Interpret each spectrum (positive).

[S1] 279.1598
{149.0239, 999} "C8H5O3+";{279.1578, 68} "precursor";{223.1695, 23}
Call: [M+H]+ of C16H22O4; a weak lead is Dibutyl phthalate, CCCCOC(=O)c1ccccc1C(=O)OCCCC or something close to it. Likely class: Benzene and substituted derivatives. Retention 582 s.
Candidates for C16H22O4 [M+H]+, with the chance of each: Dibutyl phthalate, CCCCOC(=O)c1ccccc1C(=O)OCCCC (0.51); Diisobutyl phthalate, CC(C)COC(=O)c1ccccc1C(=O)OCC(C)C (0.07); MEHP, CCCCC(CC)COC(=O)c1ccccc1C(=O)O (0.05); something else (0.37)

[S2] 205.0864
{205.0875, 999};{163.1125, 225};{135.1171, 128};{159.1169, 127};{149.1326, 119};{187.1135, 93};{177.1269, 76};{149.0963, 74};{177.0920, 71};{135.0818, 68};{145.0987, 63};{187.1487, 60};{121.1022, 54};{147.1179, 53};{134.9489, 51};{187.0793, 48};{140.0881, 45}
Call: Tentative composition C12H13O3+. This scan alone may not settle the call. Retention 542 s.

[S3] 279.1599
{149.0239, 999} "C8H5O3+";{279.1576, 120} "precursor"
Call: C16H23O4+; most likely C16H22O4 as [M+H]+. No structure assigned. Likely class: Benzene and substituted derivatives. Retention 561 s.
Candidates for C16H22O4 [M+H]+, with the chance of each: Dibutyl phthalate, CCCCOC(=O)c1ccccc1C(=O)OCCCC (0.35); Diisobutyl phthalate, CC(C)COC(=O)c1ccccc1C(=O)OCC(C)C (0.07); Octyl hydrogen phthalate, CCCCCCCCOC(=O)c1ccccc1C(=O)O (0.06); something else (0.52)

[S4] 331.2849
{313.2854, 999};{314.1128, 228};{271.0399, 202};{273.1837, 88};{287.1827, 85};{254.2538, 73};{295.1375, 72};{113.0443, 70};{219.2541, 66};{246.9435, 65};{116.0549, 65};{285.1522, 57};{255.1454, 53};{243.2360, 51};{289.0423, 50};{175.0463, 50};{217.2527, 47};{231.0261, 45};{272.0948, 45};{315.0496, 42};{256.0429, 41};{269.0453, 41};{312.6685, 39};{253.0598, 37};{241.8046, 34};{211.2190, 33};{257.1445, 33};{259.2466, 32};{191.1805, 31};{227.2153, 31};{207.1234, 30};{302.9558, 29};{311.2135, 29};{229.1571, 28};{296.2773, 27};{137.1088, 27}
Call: Tentative composition C19H39O4+. This scan alone may not settle the call. Retention 580 s.

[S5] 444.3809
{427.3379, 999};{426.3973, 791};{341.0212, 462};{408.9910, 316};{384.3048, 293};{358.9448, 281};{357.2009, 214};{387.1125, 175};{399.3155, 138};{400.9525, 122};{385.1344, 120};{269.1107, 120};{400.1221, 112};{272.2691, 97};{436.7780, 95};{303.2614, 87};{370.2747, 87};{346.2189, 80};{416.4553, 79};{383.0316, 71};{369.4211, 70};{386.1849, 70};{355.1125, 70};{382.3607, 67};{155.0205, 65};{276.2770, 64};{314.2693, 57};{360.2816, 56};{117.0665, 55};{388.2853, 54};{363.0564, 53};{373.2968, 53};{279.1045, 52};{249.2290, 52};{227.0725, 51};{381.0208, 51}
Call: Reads as siloxane background ion. This scan alone may not settle the call. Retention 614 s.

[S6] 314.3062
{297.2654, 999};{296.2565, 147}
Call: The ion is C19H40NO2+. Retention 587 s.

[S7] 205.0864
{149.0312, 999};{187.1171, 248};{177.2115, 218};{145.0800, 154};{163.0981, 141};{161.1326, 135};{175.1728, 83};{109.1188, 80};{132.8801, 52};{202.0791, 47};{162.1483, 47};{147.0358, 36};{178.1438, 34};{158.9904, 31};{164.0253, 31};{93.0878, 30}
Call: The ion is C12H13O3+. May be an in-source fragment. Much of the strong signal is not assigned to this ion. Retention 578 s.

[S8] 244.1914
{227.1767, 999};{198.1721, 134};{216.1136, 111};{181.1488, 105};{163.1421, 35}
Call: Tentative composition C13H26NO3+. This scan alone may not settle the call. Much of the strong signal is not assigned to this ion. Retention 619 s.

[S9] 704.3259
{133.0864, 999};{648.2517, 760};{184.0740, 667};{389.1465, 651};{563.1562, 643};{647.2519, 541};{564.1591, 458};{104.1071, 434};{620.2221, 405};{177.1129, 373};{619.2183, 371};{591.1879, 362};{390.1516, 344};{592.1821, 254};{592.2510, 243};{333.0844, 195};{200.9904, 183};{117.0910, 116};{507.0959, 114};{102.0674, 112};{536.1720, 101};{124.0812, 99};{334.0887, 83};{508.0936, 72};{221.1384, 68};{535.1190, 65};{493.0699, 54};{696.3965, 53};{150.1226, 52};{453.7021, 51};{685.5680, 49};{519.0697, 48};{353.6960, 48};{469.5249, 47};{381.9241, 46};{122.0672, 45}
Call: Fragments with one fitting formula: 133.0864 C6H13O3+, 117.0910 C6H13O2+, 104.1071 C5H14NO+. Retention 591 s.

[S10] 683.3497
{369.1839, 999} "C19H30O5P+";{627.2861, 760} "C31H49O9P2+";{683.3497, 420} "precursor";{571.2232, 350} "C27H41O9P2+";{543.1923, 332} "C25H37O9P2+";{599.2556, 322} "C29H45O9P2+";{313.1210, 287} "C15H22O5P+";{181.0266, 190} "C5H10O5P+";{283.1103, 124} "C14H20O4P+";{184.0739, 101} "C9H12O4+•";{655.3182, 86} "C33H53O9P2+";{259.1098, 72} "C12H20O4P+";{227.0475, 40} "C10H12O4P+";{487.1295, 37};{339.1733, 31};{231.0790, 27};{515.1592, 27};{367.2052, 24};{397.2154, 22};{175.0155, 21}
Call: Tentative composition C35H57O9P2+. This ion alone may not settle the call. Retention 562 s.

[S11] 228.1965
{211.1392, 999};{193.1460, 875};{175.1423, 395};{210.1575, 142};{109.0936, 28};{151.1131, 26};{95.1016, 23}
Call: The ion is C13H26NO2+. This scan alone may not settle the call. Much of the strong signal is not assigned to this ion. Retention 615 s.

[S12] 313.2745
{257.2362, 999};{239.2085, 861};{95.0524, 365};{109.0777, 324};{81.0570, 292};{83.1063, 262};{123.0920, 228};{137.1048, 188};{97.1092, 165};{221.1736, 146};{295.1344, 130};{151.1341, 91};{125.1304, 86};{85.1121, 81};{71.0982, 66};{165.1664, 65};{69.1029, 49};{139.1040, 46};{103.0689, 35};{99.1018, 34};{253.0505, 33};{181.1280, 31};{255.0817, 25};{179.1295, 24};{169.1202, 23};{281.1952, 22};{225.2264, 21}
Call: Tentative composition C19H37O3+. This scan alone may not settle the call. Much of the strong signal is not assigned to this ion. Retention 574 s.

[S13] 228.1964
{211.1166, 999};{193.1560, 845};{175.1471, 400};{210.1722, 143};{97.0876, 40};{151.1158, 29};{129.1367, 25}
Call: Tentative composition C13H26NO2+. Retention 582 s.

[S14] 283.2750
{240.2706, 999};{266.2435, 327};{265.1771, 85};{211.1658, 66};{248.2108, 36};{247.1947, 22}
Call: Tentative composition C17H35N2O+. Retention 586 s.

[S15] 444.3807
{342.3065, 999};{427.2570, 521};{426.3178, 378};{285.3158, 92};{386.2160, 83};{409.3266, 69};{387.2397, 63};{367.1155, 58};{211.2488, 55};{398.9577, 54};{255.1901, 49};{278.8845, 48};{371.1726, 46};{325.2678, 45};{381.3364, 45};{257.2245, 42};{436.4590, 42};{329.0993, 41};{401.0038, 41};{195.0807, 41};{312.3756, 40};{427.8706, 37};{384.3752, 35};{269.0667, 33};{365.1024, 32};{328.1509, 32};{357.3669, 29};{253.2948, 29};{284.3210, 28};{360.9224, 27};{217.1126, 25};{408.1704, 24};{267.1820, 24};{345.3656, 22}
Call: Tentative composition C24H50N3O4+. This scan alone may not settle the call. Much of the strong signal is not assigned to this ion. Retention 582 s.

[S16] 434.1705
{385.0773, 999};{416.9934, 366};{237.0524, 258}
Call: Tentative composition C22H26F2N3O2S+. This scan alone may not settle the call. Much of the strong signal is not assigned to this ion. Retention 601 s.

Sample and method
Organism: Homo sapiens
Instrument: LTQ Velos ETD
Method: LC-MS/MS lipidomics, positive mode
Material: cerebrospinal fluid
Clinical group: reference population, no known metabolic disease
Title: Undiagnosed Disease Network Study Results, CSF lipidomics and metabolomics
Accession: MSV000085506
